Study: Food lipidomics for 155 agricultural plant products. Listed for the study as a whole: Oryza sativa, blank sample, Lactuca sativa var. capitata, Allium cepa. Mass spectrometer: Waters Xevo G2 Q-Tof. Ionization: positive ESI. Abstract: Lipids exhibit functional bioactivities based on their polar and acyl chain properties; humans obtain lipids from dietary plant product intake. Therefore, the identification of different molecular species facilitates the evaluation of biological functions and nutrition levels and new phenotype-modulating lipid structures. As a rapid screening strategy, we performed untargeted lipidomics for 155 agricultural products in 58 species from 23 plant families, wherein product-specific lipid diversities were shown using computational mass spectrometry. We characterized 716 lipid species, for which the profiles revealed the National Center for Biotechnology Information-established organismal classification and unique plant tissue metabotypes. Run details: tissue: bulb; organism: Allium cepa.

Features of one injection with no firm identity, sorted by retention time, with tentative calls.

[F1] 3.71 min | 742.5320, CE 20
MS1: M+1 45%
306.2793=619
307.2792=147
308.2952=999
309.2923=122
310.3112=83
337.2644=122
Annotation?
Tentatively LNAPE 36:3|LNAPE 18:2/N-18:1, CCCCCC=CCC=CCCCCCCCC(=O)OCC(O)COP(=O)(O)OCCNC(=O)CCCCCCCC=CCCCCCCCC or a related isomer (C41H76NO8P, [M+H]+). This scan alone may not settle the call.
Structure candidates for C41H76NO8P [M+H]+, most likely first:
- LNAPE 36:3|LNAPE 18:2/N-18:1, CCCCCC=CCC=CCCCCCCCC(=O)OCC(O)COP(=O)(O)OCCNC(=O)CCCCCCCC=CCCCCCCCC 0.12
- CCCCCC=CCC=CCCCCCCCC(=O)OCC(O)COP(=O)(O)OCCNC(=O)CCCCCCCCCC=CCCCCCC 0.08
- CCCCCCC=CC=CCCCCCCCC(=O)OCC(O)COP(=O)(O)OCCNC(=O)CCCCCCCC=CCCCCCCCC 0.06
- CCCCCCC=CC=CCCCCCCCC(=O)OCC(O)COP(=O)(O)OCCNC(=O)CCCCCCCCCC=CCCCCCC 0.06
- LNAPE 18:1/N-18:2, CCCCCC=CCC=CCCCCCCCC(=O)NCCOP(=O)(O)OCC(O)COC(=O)CCCCCCCC=CCCCCCCCC 0.04
- something else 0.64
Annotated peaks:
- 306.2793 C20H36NO+
- 308.2952 C20H38NO+
- 310.3112 C20H40NO+

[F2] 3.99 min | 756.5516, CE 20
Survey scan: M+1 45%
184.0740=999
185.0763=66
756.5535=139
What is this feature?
C42H79NO8P+; most likely C42H78NO8P as [M+H]+. No structure assigned.

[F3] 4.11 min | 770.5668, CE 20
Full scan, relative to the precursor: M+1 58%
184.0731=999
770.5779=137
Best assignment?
Ion formula probably C43H81NO8P+.
Annotated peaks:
- 184.0731 C5H15NO4P+
- 770.5779 C43H81NO8P+ precursor

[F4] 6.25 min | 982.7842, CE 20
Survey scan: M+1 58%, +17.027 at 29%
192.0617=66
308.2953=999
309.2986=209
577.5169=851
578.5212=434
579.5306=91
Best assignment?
C57H109NO9P+; most likely C57H108NO9P as [M+H]+. No structure assigned. Likely class: Glycerophospholipids.
Structure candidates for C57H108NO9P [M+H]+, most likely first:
- CCCCCCCCC=CCCCCCCCC(=O)NCCOP(=O)(O)OCC(COC(=O)CCCCCCCCCCCCCCC)OC(=O)CCCCCCCC=CCCCCCCCC 0.12
- CCCCCCCCC=CCCCCCCCC(=O)NCCOP(=O)(O)OCC(COC(=O)CCCCCCCC=CCCCCCCCC)OC(=O)CCCCCCCCCCCCCCC 0.12
- CCCCC=CCCCCCCCC(=O)OC(COC(=O)CCCCCCCCCCCCCCCCCCC)COP(=O)(O)OCCNC(=O)CCCCCCCCCC=CCCCCCC 0.04
- something else 0.72
Annotated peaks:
- 308.2953 C20H38NO+
